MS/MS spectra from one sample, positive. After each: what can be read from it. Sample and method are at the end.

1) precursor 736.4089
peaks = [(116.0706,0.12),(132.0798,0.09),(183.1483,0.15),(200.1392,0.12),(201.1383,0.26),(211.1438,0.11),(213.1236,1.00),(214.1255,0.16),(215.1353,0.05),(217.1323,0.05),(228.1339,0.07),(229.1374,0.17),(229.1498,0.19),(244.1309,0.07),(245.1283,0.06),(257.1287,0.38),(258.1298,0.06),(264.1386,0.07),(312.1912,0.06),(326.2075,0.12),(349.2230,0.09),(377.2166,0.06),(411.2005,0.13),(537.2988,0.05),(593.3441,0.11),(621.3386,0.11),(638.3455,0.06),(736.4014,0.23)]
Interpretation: C38H54N7O8+; most likely C38H53N7O8 as [M+H]+. No structure assigned. A better scan would help confirm this. Confidence 0.77. Retention 3.9 min.
Assigned peaks: 116.0706: C5H10NO2+; 132.0798: C9H10N+; 183.1483: C10H19N2O+; 200.1392: C9H18N3O2+; 201.1383: C13H17N2+; 211.1438: C11H19N2O2+; 213.1236: C10H17N2O3+; 228.1339: C10H18N3O3+; 245.1283: C14H17N2O2+; 257.1287: C15H17N2O2+; 736.4014: C38H54N7O8+ (precursor)

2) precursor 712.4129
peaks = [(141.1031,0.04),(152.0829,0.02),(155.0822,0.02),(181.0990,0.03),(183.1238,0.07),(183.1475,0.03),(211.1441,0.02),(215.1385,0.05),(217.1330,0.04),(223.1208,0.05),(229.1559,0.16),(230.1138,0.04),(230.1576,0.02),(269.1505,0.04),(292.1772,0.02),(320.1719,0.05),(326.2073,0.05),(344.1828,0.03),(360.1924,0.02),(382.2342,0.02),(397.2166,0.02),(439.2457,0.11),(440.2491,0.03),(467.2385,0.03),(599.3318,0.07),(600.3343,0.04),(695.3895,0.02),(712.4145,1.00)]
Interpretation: Precursor loses NH3 to 695.3895. Tentative formulas, best first: C39H58N3O9+ (100% of fragment height). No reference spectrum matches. Retention 3.7 min.

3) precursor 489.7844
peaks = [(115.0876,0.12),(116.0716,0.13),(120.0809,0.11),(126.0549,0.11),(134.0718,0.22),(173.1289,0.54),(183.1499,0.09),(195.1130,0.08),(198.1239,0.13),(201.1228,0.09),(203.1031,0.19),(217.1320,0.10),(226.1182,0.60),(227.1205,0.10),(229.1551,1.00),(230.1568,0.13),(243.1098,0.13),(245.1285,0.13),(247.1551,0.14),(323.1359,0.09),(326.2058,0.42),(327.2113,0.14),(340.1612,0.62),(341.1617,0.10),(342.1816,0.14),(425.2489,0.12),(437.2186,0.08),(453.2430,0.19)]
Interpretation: Small ions: 116.0716 C5H10NO2+, 115.0876 C5H11N2O+. No confident formula. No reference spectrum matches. Retention 3.8 min.

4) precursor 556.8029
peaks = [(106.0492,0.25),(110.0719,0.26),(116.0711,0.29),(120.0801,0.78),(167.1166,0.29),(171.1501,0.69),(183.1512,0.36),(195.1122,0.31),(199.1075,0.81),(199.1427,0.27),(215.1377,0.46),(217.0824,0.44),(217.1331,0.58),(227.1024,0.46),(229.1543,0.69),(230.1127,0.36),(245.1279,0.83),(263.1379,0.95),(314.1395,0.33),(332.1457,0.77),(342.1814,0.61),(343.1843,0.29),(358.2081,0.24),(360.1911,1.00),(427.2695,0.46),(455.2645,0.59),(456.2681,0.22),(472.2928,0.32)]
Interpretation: Small ions: 116.0711 C5H10NO2+, 106.0492 C3H8NO3+. No confident formula. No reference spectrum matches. Retention 3.8 min.

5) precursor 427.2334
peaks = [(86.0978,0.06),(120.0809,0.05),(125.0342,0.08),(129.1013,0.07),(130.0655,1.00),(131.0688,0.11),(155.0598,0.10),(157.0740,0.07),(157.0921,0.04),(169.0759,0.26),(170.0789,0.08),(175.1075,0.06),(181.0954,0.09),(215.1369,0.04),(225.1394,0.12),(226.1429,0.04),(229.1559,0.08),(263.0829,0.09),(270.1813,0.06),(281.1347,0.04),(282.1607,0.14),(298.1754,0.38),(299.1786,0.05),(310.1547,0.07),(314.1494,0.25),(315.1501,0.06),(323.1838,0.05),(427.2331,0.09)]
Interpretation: Small ions: 86.0978 C5H12N+. Tentative formulas, best first: C23H31N4O4+ (96% of fragment height). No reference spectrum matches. Retention 3.9 min.

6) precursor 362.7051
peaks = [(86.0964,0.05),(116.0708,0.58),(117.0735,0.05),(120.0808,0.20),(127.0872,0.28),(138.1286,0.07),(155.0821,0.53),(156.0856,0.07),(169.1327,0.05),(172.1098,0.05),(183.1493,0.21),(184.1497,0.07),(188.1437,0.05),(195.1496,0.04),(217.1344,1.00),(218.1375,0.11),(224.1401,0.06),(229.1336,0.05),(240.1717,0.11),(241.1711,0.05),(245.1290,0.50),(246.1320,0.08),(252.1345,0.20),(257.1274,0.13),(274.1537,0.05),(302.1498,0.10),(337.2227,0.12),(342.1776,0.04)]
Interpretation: Small ions: 138.1286 C9H16N+, 116.0708 C5H10NO2+, 86.0964 C5H12N+. No confident formula. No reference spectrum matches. Retention 3.7 min.

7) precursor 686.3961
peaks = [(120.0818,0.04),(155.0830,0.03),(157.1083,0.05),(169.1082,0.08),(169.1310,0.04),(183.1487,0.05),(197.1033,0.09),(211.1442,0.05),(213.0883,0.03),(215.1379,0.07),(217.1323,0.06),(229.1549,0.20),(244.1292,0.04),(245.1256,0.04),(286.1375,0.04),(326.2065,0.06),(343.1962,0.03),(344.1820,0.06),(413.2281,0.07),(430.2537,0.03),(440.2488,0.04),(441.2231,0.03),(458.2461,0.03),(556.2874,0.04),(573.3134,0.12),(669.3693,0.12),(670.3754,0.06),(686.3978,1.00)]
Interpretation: Tentatively CCC(C)C(NC(=O)C1CCCN1C(=O)C(Cc1ccccc1)NC(=O)C1CCCN1C(=O)CNC(=O)C(N)CCCNC(=N)N)C(=O)O or a related isomer (C33H51N9O7, [M+H]+). Confidence 0.60. Retention 3.6 min.
Candidates for C33H51N9O7 [M+H]+, with the chance of each: CCC(C)C(NC(=O)C1CCCN1C(=O)C(Cc1ccccc1)NC(=O)C1CCCN1C(=O)CNC(=O)C(N)CCCNC(=N)N)C(=O)O: 60%; CC(C)CC(NC(=O)C1CCCN1C(=O)C(Cc1ccccc1)NC(=O)C1CCCN1C(=O)CNC(=O)C(N)CCCNC(=N)N)C(=O)O (in silico): 3%; not listed: 37%
Assigned peaks: 120.0818: C8H10N+; 155.0830: C7H11N2O2+; 157.1083: C6H13N4O+; 169.1082: C7H13N4O+; 183.1487: C10H19N2O+; 211.1442: C11H19N2O2+; 229.1549: C11H21N2O3+; 669.3693: C33H49N8O7+ (loss of NH3); 686.3978: C33H52N9O7+ (precursor)

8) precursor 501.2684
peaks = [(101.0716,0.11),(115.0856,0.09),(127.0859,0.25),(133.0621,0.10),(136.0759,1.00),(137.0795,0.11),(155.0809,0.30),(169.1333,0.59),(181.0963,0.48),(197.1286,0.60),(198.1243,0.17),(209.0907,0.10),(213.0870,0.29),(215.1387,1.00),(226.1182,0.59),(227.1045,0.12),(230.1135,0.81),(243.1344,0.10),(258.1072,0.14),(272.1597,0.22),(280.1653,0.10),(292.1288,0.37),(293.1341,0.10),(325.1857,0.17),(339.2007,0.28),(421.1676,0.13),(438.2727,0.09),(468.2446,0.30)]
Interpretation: Small ions: 115.0856 C5H11N2O+, 101.0716 C4H9N2O+. No confident formula. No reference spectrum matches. Retention 3.6 min.

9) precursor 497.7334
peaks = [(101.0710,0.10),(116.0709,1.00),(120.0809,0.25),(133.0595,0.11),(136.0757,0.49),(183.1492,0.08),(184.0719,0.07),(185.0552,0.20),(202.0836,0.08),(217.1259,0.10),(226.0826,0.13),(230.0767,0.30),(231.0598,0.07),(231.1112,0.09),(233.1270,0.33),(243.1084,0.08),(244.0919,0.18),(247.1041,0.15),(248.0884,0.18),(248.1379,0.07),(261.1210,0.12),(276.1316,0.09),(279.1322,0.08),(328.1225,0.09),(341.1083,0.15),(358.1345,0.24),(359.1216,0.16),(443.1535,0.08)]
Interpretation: Small ions: 116.0709 C5H10NO2+, 101.0710 C4H9N2O+. No confident formula. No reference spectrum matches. Retention 3.8 min.

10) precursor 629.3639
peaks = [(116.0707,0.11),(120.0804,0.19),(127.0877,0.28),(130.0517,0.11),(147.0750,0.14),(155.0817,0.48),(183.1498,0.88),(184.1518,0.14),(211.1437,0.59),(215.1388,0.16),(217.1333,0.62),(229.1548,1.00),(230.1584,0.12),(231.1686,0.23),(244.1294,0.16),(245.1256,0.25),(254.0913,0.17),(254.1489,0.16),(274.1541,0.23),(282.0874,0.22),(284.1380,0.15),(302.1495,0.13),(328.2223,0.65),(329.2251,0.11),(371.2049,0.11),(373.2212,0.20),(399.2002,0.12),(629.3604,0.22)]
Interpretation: Tentatively CCC(C)C(NC(=O)C1CCCN1C(=O)C(Cc1ccccc1)NC(=O)C1CCCN1C(=O)CN)C(=O)NC(C(=O)O)C(C)C or a related isomer (C32H48N6O7, [M+H]+). Confidence 0.51. Retention 3.9 min.
Candidates for C32H48N6O7 [M+H]+, with the chance of each: CCC(C)C(NC(=O)C1CCCN1C(=O)C(Cc1ccccc1)NC(=O)C1CCCN1C(=O)CN)C(=O)NC(C(=O)O)C(C)C: 33%; CC(C)CC(NC(=O)C1CCCN1C(=O)C(Cc1ccccc1)NC(=O)C1CCCN1C(=O)CN)C(=O)NC(C(=O)O)C(C)C (in silico): 4%; not listed: 63%
Assigned peaks: 116.0707: C5H10NO2+; 120.0804: C8H10N+; 127.0877: C6H11N2O+; 130.0517: C5H8NO3+; 155.0817: C7H11N2O2+; 183.1498: C10H19N2O+; 211.1437: C11H19N2O2+; 215.1388: C10H19N2O3+; 217.1333: C13H17N2O+; 229.1548: C11H21N2O3+; 231.1686: C11H23N2O3+; 244.1294: C10H18N3O4+; 245.1256: C9H17N4O4+; 282.0874: C15H12N3O3+; 629.3604: C32H49N6O7+ (precursor)

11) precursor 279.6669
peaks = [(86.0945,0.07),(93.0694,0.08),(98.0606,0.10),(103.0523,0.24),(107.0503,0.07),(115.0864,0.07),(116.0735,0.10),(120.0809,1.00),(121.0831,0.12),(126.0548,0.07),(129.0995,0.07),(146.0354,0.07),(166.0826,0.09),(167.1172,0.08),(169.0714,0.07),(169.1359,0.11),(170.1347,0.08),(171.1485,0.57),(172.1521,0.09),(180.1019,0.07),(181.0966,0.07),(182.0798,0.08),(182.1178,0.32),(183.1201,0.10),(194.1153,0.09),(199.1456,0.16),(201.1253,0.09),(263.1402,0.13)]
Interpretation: No confident formula. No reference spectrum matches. Retention 3.6 min.

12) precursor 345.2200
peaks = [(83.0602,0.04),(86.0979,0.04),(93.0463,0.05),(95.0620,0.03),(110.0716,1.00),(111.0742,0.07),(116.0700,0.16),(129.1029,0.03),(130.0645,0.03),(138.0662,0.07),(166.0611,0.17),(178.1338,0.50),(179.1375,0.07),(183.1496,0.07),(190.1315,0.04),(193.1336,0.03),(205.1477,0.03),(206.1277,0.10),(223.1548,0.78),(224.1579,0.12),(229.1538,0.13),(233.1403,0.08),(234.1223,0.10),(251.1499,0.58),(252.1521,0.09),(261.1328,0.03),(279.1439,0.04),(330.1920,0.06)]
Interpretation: Likely magnesium adduct ion: MgC13H34N2O5Na+. Confidence 0.51. Retention 3.9 min.

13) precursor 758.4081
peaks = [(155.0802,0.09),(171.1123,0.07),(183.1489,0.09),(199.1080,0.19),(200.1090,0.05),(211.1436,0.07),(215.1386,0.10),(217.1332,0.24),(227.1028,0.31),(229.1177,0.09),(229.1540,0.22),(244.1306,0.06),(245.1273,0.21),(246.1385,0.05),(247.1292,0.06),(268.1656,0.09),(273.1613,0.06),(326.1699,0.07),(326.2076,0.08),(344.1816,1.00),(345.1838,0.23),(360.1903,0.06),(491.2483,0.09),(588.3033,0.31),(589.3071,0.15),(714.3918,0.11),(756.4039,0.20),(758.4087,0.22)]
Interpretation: C37H56N7O10+; most likely C37H55N7O10 as [M+H]+. No structure assigned. Class: Carboxylic acids and derivatives. Confidence 0.84. Retention 3.8 min.
Candidates for C37H55N7O10 [M+H]+, with the chance of each: CC(NC(=O)C(N)C(C)C)C(=O)N1CCCC1C(=O)NC(Cc1ccccc1)C(=O)N1CCCC1C(=O)NC(CCC(=O)O)C(=O)NC(C(=O)O)C(C)C (in silico): 22%; not listed: 78%
Assigned peaks: 171.1123: C8H15N2O2+; 183.1489: C10H19N2O+; 199.1080: C9H15N2O3+; 211.1436: C11H19N2O2+; 215.1386: C10H19N2O3+; 217.1332: C13H17N2O+; 229.1540: C11H21N2O3+; 268.1656: C13H22N3O3+

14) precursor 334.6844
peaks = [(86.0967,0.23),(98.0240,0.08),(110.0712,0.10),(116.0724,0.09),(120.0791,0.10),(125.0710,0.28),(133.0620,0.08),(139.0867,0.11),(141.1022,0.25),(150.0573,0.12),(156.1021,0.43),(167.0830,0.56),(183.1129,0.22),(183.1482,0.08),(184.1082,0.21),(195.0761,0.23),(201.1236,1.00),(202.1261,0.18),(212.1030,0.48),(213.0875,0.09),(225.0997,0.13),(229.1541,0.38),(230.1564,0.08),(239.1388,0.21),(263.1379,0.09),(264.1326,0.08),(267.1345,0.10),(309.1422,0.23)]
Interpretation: Small ions: 116.0724 C5H10NO2+, 86.0967 C5H12N+. Commonly read as 86.0967 (leucine or isoleucine immonium), though other structures fit. No confident formula. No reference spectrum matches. Retention 3.4 min.

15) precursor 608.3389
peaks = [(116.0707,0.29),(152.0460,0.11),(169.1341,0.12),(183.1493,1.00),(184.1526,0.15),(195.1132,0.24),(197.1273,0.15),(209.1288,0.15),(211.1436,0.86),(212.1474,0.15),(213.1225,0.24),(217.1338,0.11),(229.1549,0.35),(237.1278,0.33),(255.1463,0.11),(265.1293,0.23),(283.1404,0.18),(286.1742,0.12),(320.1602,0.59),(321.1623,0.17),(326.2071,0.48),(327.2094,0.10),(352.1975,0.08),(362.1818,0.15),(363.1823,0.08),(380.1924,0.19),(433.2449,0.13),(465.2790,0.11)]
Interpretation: C28H46N7O8+; most likely C28H45N7O8 as [M+H]+. No structure assigned. Confidence 0.84. Retention 3.6 min.
Assigned peaks: 116.0707: C5H10NO2+; 152.0460: C6H6N3O2+; 169.1341: C9H17N2O+; 183.1493: C10H19N2O+; 195.1132: C10H15N2O2+; 209.1288: C11H17N2O2+; 211.1436: C11H19N2O2+; 213.1225: C10H17N2O3+; 217.1338: C13H17N2O+; 229.1549: C11H21N2O3+; 237.1278: C17H17O+; 465.2790: C22H37N6O5+

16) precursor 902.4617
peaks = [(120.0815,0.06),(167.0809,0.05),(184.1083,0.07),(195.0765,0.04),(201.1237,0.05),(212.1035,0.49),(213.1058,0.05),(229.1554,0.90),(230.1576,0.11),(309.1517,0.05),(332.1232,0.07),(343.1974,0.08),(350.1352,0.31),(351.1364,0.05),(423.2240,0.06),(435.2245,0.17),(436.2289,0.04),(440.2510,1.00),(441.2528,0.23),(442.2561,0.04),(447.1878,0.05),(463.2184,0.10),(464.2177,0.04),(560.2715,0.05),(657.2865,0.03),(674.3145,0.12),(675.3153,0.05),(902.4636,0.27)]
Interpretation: Tentatively CCC(C)C(NC(=O)C1CCCN1C(=O)C(CC(N)=O)NC(=O)C1CCCN1C(=O)C(NC(=O)C(CC(=O)O)NC(=O)C(CO)NC(=O)C(N)Cc1ccccc1)C(C)CC)C(=O)O or a related isomer (C42H63N9O13, [M+H]+). Confidence 0.51. Retention 3.7 min.
Candidates for C42H63N9O13 [M+H]+, with the chance of each: CCC(C)C(NC(=O)C1CCCN1C(=O)C(CC(N)=O)NC(=O)C1CCCN1C(=O)C(NC(=O)C(CC(=O)O)NC(=O)C(CO)NC(=O)C(N)Cc1ccccc1)C(C)CC)C(=O)O: 28%; not listed: 72%
Assigned peaks: 120.0815: C8H10N+; 184.1083: C8H14N3O2+; 195.0765: C9H11N2O3+; 201.1237: C9H17N2O3+; 212.1035: C9H14N3O3+; 229.1554: C11H21N2O3+; 902.4636: C42H64N9O13+ (precursor)

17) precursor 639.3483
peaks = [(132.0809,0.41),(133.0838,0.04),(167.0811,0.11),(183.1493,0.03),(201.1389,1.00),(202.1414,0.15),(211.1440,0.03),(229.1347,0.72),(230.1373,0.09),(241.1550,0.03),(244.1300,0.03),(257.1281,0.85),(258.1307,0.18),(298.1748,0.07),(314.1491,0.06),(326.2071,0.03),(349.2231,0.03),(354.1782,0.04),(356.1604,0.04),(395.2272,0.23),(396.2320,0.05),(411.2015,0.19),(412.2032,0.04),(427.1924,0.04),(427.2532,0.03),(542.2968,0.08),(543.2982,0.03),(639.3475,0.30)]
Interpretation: C33H47N6O7+; most likely C33H46N6O7 as [M+H]+. No structure assigned. Confidence 0.80. Retention 3.8 min.
Assigned peaks: 132.0809: C9H10N+; 167.0811: C8H11N2O2+; 201.1389: C13H17N2+; 229.1347: C14H17N2O+; 257.1281: C15H17N2O2+; 542.2968: C28H40N5O6+ (loss of C5H7NO); 639.3475: C33H47N6O7+ (precursor)

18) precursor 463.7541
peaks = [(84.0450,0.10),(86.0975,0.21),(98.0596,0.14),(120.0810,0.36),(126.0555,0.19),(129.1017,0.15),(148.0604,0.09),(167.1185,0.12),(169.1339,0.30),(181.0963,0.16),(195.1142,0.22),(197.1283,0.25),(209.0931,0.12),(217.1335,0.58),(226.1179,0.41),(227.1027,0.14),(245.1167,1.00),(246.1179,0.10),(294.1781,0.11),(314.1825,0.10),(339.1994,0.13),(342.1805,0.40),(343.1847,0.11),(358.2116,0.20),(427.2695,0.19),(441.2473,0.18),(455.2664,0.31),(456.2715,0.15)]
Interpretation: Small ions: 86.0975 C5H12N+, 84.0450 C4H6NO+. Commonly read as 86.0975 (leucine or isoleucine immonium), though other structures fit. No confident formula. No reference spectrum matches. Retention 3.7 min.

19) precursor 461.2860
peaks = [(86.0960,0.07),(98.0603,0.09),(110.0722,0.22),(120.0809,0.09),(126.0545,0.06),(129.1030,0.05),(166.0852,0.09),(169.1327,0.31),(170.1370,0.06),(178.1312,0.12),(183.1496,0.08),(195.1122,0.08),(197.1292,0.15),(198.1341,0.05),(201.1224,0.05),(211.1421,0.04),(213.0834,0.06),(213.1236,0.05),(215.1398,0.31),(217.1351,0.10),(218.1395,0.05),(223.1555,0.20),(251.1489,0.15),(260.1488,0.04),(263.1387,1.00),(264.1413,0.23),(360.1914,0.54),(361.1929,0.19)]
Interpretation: Small ions: 86.0960 C5H12N+. Tentative formulas, best first: C22H41N2O8+ (97% of fragment height). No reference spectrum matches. Retention 3.3 min.

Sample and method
Source given for the study: environmental samples
Mass spectrometer: maXis
Preparation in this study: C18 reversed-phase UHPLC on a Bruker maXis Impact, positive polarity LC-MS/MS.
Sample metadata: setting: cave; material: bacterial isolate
Study: Cave Bacteria Metabolic Profiling
Keywords: Cave Bacteria
MassIVE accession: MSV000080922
